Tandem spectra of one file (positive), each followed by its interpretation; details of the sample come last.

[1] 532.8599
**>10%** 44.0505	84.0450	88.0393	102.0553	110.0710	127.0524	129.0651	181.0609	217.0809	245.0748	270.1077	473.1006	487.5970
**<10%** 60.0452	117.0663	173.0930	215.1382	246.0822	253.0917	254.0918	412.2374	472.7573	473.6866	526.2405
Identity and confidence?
Fragments with one fitting formula: 102.0553 C4H8NO2+, 88.0393 C3H6NO2+, 84.0450 C4H6NO+, 60.0452 C2H6NO+, 44.0505 C2H6N+.

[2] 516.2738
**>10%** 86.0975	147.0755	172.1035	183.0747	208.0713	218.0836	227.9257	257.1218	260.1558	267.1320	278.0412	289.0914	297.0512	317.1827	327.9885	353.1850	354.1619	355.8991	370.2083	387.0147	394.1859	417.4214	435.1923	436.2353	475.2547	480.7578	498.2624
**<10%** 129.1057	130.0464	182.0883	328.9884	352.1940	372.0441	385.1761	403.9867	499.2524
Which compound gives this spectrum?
Ranked ion formulas (unconfirmed): C24H42N3O7S+, score 0.09. Precursor loses H2O to 498.2624. Fragments with one fitting formula: 147.0755 C5H11N2O3+, 86.0975 C5H12N+. Commonly read as 86.0975 (leucine or isoleucine immonium), though other structures fit.

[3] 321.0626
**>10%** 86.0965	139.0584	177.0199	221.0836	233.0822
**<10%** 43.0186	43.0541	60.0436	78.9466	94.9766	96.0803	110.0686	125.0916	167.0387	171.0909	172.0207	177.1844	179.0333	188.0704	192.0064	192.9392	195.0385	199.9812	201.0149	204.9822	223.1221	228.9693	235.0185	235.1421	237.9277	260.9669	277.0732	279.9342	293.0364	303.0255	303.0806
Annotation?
Fragments with one fitting formula: 96.0803 C6H10N+, 86.0965 C5H12N+, 60.0436 C2H6NO+. Commonly read as 86.0965 (leucine or isoleucine immonium), though other structures fit.

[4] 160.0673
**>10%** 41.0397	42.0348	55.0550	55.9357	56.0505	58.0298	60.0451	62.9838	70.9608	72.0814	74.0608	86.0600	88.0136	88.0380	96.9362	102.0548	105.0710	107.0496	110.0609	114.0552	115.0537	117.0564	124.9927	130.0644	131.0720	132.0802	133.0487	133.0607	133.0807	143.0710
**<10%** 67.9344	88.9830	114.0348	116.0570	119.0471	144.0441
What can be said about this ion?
Fragments with one fitting formula: 86.0600 C4H8NO+.

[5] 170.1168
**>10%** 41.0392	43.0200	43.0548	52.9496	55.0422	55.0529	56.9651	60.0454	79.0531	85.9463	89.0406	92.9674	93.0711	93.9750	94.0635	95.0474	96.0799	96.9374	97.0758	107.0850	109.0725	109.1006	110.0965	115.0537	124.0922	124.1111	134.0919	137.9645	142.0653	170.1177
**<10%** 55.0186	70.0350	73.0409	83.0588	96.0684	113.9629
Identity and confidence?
Ion formula C9H16NO2+; adduct and structure open.

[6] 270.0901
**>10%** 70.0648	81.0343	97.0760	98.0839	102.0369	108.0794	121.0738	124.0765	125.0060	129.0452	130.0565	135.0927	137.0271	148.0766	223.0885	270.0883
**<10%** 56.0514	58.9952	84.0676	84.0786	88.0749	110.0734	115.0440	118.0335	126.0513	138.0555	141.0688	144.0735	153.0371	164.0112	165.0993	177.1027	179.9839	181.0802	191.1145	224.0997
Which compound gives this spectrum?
Ion C11H16N3O3S+, likely [M+H]+ of C11H15N3O3S; structure open.
Peak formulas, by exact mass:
- 58.9952 C2H3S+
- 70.0648 C4H8N+
- 81.0343 C5H5O+
- 88.0749 C4H10NO+
- 97.0760 C5H9N2+
- 102.0369 C4H8NS+
- 108.0794 C7H10N+
- 124.0765 C7H10NO+
- 125.0060 C6H5OS+
- 129.0452 C8H5N2+
- 135.0927 C8H11N2+
- 137.0271 C4H9O3S+
- 138.0555 C7H8NO2+
- 148.0766 C9H10NO+
- 153.0371 C8H9OS+
- 164.0112 C3H6N3O3S+
- 177.1027 C10H13N2O+ (CH3NO2S lost)
- 181.0802 C9H13N2S+ (C2H3NO3 lost)
- 270.0883 C11H16N3O3S+ precursor

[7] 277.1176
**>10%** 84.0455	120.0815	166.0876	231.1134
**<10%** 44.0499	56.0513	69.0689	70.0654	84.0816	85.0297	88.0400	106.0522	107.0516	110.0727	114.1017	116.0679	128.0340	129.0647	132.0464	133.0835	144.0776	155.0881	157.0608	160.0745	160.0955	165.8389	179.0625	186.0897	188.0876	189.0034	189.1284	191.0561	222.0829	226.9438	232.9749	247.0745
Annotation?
Ion C14H17N2O4+, likely [M+H]+ of C14H16N2O4; structure open. Class: Carboxylic acids and derivatives.
Peak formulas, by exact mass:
- 69.0689 C5H9+
- 84.0455 C4H6NO+
- 84.0816 C5H10N+
- 88.0400 C3H6NO2+
- 120.0815 C8H10N+
- 128.0340 C5H6NO3+
- 129.0647 C5H9N2O2+
- 186.0897 C12H12NO+ (C2H5NO3 lost)
- 231.1134 C13H15N2O2+ (CH2O2 lost)

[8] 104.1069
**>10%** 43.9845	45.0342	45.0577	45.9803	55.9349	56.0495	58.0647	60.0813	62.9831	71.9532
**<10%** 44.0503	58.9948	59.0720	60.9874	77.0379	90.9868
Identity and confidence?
Likely Choline, C[N+](C)(C)CCO (C5H14NO, [M]+).
Peak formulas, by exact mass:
- 44.0503 C2H6N+ (C3H8O lost)
- 45.0342 C2H5O+ (C3H9N lost)
- 56.0495 C3H6N+ (C2H8O lost)
- 58.0647 C3H8N+ dimethyliminium
- 60.0813 C3H10N+ protonated trimethylamine
Ranked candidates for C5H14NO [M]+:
- 0.85 Choline, C[N+](C)(C)CCO
- 0.15 not listed

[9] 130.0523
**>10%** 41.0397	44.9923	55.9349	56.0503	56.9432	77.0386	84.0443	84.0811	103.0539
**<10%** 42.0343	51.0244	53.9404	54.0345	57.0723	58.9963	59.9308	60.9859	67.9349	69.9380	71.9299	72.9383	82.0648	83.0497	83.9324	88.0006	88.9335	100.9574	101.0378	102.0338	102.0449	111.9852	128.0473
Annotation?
Fragments with one fitting formula: 56.0503 C3H6N+, 41.0397 C3H5+.

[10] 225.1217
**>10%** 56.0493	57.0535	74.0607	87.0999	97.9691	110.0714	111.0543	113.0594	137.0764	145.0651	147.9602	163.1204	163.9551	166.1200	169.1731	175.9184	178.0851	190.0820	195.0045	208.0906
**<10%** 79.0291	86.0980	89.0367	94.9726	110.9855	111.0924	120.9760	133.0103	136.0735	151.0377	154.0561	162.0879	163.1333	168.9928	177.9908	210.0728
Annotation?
Ion formula probably C11H17N2O3+.
Peak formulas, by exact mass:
- 56.0493 C3H6N+
- 74.0607 C3H8NO+
- 111.0543 C5H7N2O+
- 111.0924 C6H11N2+
- 113.0594 C6H9O2+
- 145.0651 C10H9O+ (CH8N2O2 lost)
- 151.0377 C8H7O3+ (C3H10N2 lost)
- 178.0851 C10H12NO2+ (CH5NO lost)
Ranked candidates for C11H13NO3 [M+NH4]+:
- 0.15 Phenylpropionylglycine, O=C(O)CNC(=O)CCc1ccccc1
- 0.85 not listed

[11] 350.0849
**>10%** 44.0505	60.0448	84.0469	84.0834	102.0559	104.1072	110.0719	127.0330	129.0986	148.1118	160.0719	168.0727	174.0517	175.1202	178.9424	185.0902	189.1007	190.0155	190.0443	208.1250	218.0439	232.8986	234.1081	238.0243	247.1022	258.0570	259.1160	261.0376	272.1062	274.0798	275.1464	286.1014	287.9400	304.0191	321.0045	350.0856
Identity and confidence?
Precursor loses C5H8O4 to 218.0439, C6H8O6 to 174.0517. Fragments with one fitting formula: 148.1118 C10H14N+, 104.1072 C5H14NO+, 102.0559 C4H8NO2+, 60.0448 C2H6NO+, 44.0505 C2H6N+. Commonly read as 104.1072 (choline), though other structures fit.

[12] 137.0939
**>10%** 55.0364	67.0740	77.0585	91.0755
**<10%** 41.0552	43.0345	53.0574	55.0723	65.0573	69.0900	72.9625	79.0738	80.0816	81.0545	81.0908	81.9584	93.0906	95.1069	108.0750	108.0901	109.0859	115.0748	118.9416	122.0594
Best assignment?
Fragments with one fitting formula: 91.0755 C4H11O2+.

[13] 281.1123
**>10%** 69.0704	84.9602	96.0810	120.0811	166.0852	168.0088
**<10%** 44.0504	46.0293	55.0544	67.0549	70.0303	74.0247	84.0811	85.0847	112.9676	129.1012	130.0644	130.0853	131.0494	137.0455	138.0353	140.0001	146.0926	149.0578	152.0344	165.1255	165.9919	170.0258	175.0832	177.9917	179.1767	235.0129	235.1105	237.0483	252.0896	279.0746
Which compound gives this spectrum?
[M+H]+ of C13H16N2O5; a weak lead is Asp-Phe, NC(CC(=O)O)C(=O)NC(Cc1ccccc1)C(=O)O or something close to it.
Peak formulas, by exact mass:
- 44.0504 C2H6N+
- 46.0293 CH4NO+
- 69.0704 C5H9+
- 74.0247 C2H4NO2+
- 96.0810 C6H10N+
- 120.0811 C8H10N+
- 130.0644 C9H8N+
- 130.0853 C6H12NO2+
- 152.0344 C7H6NO3+
- 166.0852 C9H12NO2+
- 237.0483 C10H9N2O5+ (C3H8 lost)
Ranked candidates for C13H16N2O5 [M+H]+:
- 0.56 Asp-Phe, NC(CC(=O)O)C(=O)NC(Cc1ccccc1)C(=O)O
- 0.44 not listed

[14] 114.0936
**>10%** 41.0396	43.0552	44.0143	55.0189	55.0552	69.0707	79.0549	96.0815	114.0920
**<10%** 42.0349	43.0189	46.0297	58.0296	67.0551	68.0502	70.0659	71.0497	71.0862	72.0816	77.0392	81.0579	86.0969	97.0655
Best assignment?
Fragments with one fitting formula: 97.0655 C6H9O+, 96.0815 C6H10N+, 72.0816 C4H10N+, 70.0659 C4H8N+, 69.0707 C5H9+, 68.0502 C4H6N+, 67.0551 C5H7+, 55.0552 C4H7+, 55.0189 C3H3O+, 43.0552 C3H7+, 41.0396 C3H5+.

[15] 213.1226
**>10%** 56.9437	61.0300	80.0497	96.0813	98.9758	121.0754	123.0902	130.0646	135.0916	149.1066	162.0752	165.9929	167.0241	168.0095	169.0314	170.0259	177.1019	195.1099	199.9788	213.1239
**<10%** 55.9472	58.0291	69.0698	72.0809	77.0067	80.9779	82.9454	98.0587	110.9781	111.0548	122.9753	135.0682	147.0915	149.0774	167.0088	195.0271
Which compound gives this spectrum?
Ion formula probably C10H17N2O3+.

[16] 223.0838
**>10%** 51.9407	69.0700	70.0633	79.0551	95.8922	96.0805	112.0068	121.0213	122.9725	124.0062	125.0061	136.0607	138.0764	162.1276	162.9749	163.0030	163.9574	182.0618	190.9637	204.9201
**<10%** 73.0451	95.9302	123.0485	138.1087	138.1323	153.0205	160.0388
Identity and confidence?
Ranked ion formulas (unconfirmed): C7H16N2O4P+, score 0.13. Fragments with one fitting formula: 96.0805 C6H10N+, 79.0551 C6H7+, 69.0700 C5H9+.

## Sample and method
Source: Homo sapiens
MS platform: 6545 Q-TOF LC/MS
Dataset: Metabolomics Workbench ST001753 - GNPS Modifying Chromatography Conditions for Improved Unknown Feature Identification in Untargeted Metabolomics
